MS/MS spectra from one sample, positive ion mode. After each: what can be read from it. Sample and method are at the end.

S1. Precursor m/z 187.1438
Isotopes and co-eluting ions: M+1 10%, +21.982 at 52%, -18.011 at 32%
{187.1438, 999} (C9H19N2O2+ precursor); {70.0658, 529} (C4H8N+ (C5H11NO2 lost)); {185.0918, 492}; {130.0862, 296} (C6H12NO2+ (C3H7N lost)); {58.0660, 212} (C3H8N+ (C6H11NO2 lost)); {139.0864, 157} (C7H11N2O+ (C2H8O lost)); {157.0970, 149} (C7H13N2O2+ (C2H6 lost)); {185.1282, 142}; {72.0815, 139} (C4H10N+ (C5H9NO2 lost)); {123.0792, 132}; {84.0813, 112} (C5H10N+ (C4H9NO2 lost)); {170.0632, 110}; {86.0969, 105} (C5H12N+ (C4H7NO2 lost)); {60.0452, 90} (C2H6NO+ (C7H13NO lost)); {100.0760, 85} (C5H10NO+ (C4H9NO lost)); {112.0759, 79} (C6H10NO+ (C3H9NO lost)); {126.0549, 72}; {109.0525, 70} (C6H7NO+•)
Interpretation: C9H19N2O2+; most likely C9H18N2O2 as [M+H]+. No structure assigned. RT = 2.8 min CE 30.

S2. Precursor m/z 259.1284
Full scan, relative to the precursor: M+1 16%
{70.0658, 999} (C4H8N+ (C7H11NO5 lost)); {136.0756, 872} (C8H10NO+ (C3H9NO4 lost)); {213.1230, 265} (C10H17N2O3+ (CH2O2 lost)); {107.0494, 213} (C7H7O+ (C4H12N2O4 lost)); {155.0813, 209} (C7H11N2O2+ (C4H8O3 lost)); {84.0813, 201} (C5H10N+ (C6H9NO5 lost)); {233.1280, 134}; {259.1285, 70} (C11H19N2O5+ precursor); {98.0603, 63} (C5H8NO+ (C6H11NO4 lost)); {147.0439, 63} (C9H7O2+ (C2H12N2O3 lost)); {154.0736, 42}; {195.1125, 35}; {147.1126, 32}; {86.0969, 27}; {188.1066, 27}; {214.1268, 25}; {113.0712, 22}
Interpretation: C11H19N2O5+; most likely C11H18N2O5 as [M+H]+. No structure assigned. Class: Carboxylic acids and derivatives. RT = 2.7 min CE 30.

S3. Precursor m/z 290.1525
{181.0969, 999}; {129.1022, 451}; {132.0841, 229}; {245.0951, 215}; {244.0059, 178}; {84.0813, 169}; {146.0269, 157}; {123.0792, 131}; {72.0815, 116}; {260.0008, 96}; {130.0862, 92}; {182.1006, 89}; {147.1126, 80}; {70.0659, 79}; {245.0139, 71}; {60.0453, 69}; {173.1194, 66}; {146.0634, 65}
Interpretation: Fragments with one fitting formula: 147.1126 C6H15N2O2+, 84.0813 C5H10N+, 72.0815 C4H10N+, 70.0659 C4H8N+, 60.0453 C2H6NO+. Formula candidates: C12H24N3O3S+, score 0.23. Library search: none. The spectrum may be mixed. RT = 2.8 min CE 30.

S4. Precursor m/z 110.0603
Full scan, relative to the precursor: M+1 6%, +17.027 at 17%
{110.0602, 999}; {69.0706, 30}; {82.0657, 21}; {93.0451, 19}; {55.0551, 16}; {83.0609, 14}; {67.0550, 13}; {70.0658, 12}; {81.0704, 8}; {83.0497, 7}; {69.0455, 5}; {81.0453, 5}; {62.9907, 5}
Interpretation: C6H8NO+; most likely C6H7NO as [M+H]+. No structure assigned. RT = 2.8 min CE 30.

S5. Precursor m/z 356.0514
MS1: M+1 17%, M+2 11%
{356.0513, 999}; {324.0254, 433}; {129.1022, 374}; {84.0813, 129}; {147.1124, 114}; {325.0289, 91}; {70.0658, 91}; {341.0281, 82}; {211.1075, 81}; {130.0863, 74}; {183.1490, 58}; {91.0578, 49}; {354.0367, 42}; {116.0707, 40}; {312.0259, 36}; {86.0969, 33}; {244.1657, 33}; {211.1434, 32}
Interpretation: Neutral losses: CH4O to 324.0254. Fragments with one fitting formula: 147.1124 C6H15N2O2+, 116.0707 C5H10NO2+, 86.0969 C5H12N+, 84.0813 C5H10N+, 70.0658 C4H8N+. Formula candidates: C11H15N3NaO7S+, score 0.10. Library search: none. RT = 2.8 min CE 30.

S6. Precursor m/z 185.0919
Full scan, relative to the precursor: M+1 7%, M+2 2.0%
{185.0918, 999} (C8H13N2O3+ precursor); {70.0658, 500} (C4H8N+ (C4H5NO3 lost)); {183.0915, 438}; {157.0970, 249} (C7H13N2O2+ (CO lost)); {167.0813, 175} (C8H11N2O2+ (H2O lost)); {139.0864, 147} (C7H11N2O+ (CH2O2 lost)); {60.0452, 113} (C2H6NO+ (C6H7NO2 lost)); {149.0708, 76} (C8H9N2O+ (2 H2O lost)); {126.0550, 59} (C6H8NO2+ (C2H5NO lost)); {137.0708, 48} (C7H9N2O+ (CH4O2 lost)); {84.0813, 45} (C5H10N+ (C3H3NO3 lost)); {86.0970, 40} (C5H12N+ (C3HNO3 lost)); {125.0709, 34} (C6H9N2O+ (C2H4O2 lost)); {84.0449, 33} (C4H6NO+ (C4H7NO2 lost)); {183.1123, 31}; {140.1068, 29}; {140.0704, 29} (C7H10NO2+ (CH3NO lost)); {71.0691, 26}
Interpretation: C8H13N2O3+; most likely C8H12N2O3 as [M+H]+. No structure assigned. RT = 2.7 min CE 30.
Chance of each structure for C8H12N2O3 [M+H]+: O=C1NC(CO)C(=O)N2CCCC12 (32%); O=C1C(CO)NC(=O)N2CCCC12 (7%); other (61%)

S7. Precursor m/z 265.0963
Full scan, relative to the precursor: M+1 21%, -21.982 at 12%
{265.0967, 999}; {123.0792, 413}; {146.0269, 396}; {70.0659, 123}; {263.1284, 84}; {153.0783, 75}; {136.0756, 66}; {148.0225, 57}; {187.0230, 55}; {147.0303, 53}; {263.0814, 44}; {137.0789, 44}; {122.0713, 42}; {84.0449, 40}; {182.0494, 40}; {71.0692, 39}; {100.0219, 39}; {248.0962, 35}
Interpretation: Formula candidates: C8H17N4O4S+, score 0.64. The first would be C8H16N4O4S as [M+H]+. If C8H17N4O4S+: peaks explained: 182.0494 C5H12NO4S+, 153.0783 C6H9N4O+, 146.0269 C5H8NO2S+, 122.0713 C6H8N3+, 100.0219 C4H6NS+, 84.0449 C4H6NO+, 70.0659 C4H8N+. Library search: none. RT = 2.7 min CE 30.

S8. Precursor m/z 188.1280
{130.0862, 999} (C6H12NO2+ (C3H6O lost)); {70.0659, 755} (C4H8N+ (C5H10O3 lost)); {58.0660, 694} (C3H8N+ (C6H10O3 lost)); {72.0815, 537} (C4H10N+ (C5H8O3 lost)); {123.0792, 420}; {170.0633, 407}; {139.0864, 300}; {100.0760, 278} (C5H10NO+ (C4H8O2 lost)); {188.1277, 276} (C9H18NO3+ precursor); {144.1017, 260} (C7H14NO2+ (C2H4O lost)); {112.0758, 258} (C6H10NO+ (C3H8O2 lost)); {86.0969, 253} (C5H12N+ (C4H6O3 lost)); {142.1225, 248} (C8H16NO+ (CH2O2 lost)); {109.0525, 238} (C6H7NO+•); {84.0813, 209} (C5H10N+ (C4H8O3 lost)); {186.0898, 205}; {114.0915, 179} (C6H12NO+ (C3H6O2 lost)); {128.0706, 172} (C6H10NO2+ (C3H8O lost))
Interpretation: C9H18NO3+; most likely C9H17NO3 as [M+H]+. No structure assigned. The spectrum may be mixed. RT = 2.8 min CE 30.

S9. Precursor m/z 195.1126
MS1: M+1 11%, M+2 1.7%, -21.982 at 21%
{195.1126, 999} (C10H15N2O2+ precursor); {70.0658, 390} (C4H8N+ (C6H7NO2 lost)); {72.0815, 302} (C4H10N+ (C6H5NO2 lost)); {169.1333, 207}; {98.0604, 96} (C5H8NO+ (C5H7NO lost)); {193.1626, 86}; {127.0866, 69} (C6H11N2O+ (C4H4O lost)); {125.0710, 69} (C6H9N2O+ (C4H6O lost)); {175.1521, 52}; {155.0813, 48} (C7H11N2O2+ (C3H4 lost)); {89.0601, 41}; {136.0756, 41} (C8H10NO+ (C2H5NO lost)); {141.1385, 37}; {124.1120, 33} (C8H14N+ (C2HNO2 lost)); {153.0656, 27} (C7H9N2O2+ (C3H6 lost)); {100.0761, 25} (C5H10NO+ (C5H5NO lost)); {193.0970, 20}; {102.0375, 19}
Interpretation: C10H15N2O2+; most likely C10H14N2O2 as [M+H]+. No structure assigned. RT = 2.7 min CE 30.
Chance of each structure for C10H14N2O2 [M+H]+: O=C1C2CCCN2C(=O)C2CCCN12 (14%); C=CCC1NC(=O)C2CCCN2C1=O (5%); other (81%)

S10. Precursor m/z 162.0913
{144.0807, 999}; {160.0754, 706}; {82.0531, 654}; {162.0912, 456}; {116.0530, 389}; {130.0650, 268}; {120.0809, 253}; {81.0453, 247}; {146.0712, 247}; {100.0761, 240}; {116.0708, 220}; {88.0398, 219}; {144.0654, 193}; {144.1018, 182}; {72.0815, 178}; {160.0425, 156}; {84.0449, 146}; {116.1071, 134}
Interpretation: C10H12NO+; most likely C10H11NO as [M+H]+. No structure assigned. The spectrum may be mixed. RT = 2.8 min CE 30.

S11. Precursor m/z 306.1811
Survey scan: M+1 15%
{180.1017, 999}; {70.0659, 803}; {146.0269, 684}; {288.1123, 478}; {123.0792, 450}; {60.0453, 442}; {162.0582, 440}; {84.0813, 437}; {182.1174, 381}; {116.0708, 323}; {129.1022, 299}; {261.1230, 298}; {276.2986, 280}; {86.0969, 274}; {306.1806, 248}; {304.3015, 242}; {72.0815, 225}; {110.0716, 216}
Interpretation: Neutral losses: C2H7N to 261.1230. Fragments with one fitting formula: 116.0708 C5H10NO2+, 86.0969 C5H12N+, 84.0813 C5H10N+, 72.0815 C4H10N+, 70.0659 C4H8N+, 60.0453 C2H6NO+. No formula scored well. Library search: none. RT = 2.8 min CE 30.

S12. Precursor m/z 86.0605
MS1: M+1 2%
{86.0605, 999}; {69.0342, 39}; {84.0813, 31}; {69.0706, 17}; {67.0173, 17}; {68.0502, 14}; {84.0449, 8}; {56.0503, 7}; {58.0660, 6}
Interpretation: C4H8NO+; most likely C4H7NO as [M+H]+. No structure assigned. RT = 2.8 min CE 30.

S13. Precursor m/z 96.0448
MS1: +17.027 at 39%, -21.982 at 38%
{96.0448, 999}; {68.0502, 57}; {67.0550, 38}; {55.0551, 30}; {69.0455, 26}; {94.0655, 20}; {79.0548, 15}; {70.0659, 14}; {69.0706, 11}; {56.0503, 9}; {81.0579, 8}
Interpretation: Ion formula probably C5H6NO+. This spectrum alone may not be enough to confirm it. RT = 2.8 min CE 30.

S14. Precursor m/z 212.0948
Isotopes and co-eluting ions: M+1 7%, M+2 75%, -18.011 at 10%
{212.0947, 999} (C7H18NO4S+ precursor); {86.0969, 427} (C5H12N+ (C2H6O4S lost)); {70.0658, 423} (C4H8N+ (C3H10O4S lost)); {183.1490, 183}; {195.0762, 166}; {141.0003, 118}; {158.0269, 92}; {141.1021, 84}; {98.0604, 78} (C5H8NO+ (C2H10O3S lost)); {125.0710, 42}; {153.0657, 42}; {90.0918, 39} (C4H12NO+ (C3H6O3S lost)); {195.1125, 38}; {155.1539, 37}; {138.1276, 36}; {114.0915, 35} (C6H12NO+ (CH6O3S lost)); {72.0815, 34} (C4H10N+ (C3H8O4S lost)); {197.0919, 32}
Interpretation: Ion formula probably C7H18NO4S+. This spectrum alone may not be enough to confirm it. RT = 2.7 min CE 30.
Chance of each structure for C7H17NO4S [M+H]+: C[N+](C)(CCO)CCCS(=O)(=O)[O-] (41%); other (59%)

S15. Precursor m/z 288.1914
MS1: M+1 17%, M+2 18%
{129.1022, 999} (C6H13N2O+ (C7H13NO3 lost)); {181.0970, 548}; {130.0863, 542} (C6H12NO2+ (C7H14N2O2 lost)); {84.0813, 536} (C5H10N+); {147.1126, 461} (C6H15N2O2+ (C7H11NO2 lost)); {70.0659, 330} (C4H8N+); {86.0969, 326} (C5H12N+); {288.1909, 312} (C13H26N3O4+ precursor); {114.0915, 291} (C6H12NO+ (C7H14N2O3 lost)); {72.0815, 268} (C4H10N+); {225.1229, 224} (C11H17N2O3+ (C2H9NO lost)); {174.0870, 190} (C6H12N3O3+ (C7H14O lost)); {227.1385, 180} (C11H19N2O3+ (C2H7NO lost)); {175.1075, 165} (C7H15N2O3+ (C6H11NO lost)); {123.0792, 165} (C6H9N3+•); {152.9912, 161}; {268.2632, 155}; {245.1282, 155}
Interpretation: Ion formula probably C13H26N3O4+. RT = 2.7 min CE 30.

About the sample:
Source: Mus musculus gut microbiota
Instrument: Thermo Q Exactive Orbitrap
Method: HILIC positive mode
Treatment: 13C-cellulose
Dose: 4 g/L
Time: 24 h
Material: culture medium of fecal microbiota
Sample metadata: chromatography: HILIC; SeQuant ZIC-HILIC (150 x 2.1mm, 5um)
Data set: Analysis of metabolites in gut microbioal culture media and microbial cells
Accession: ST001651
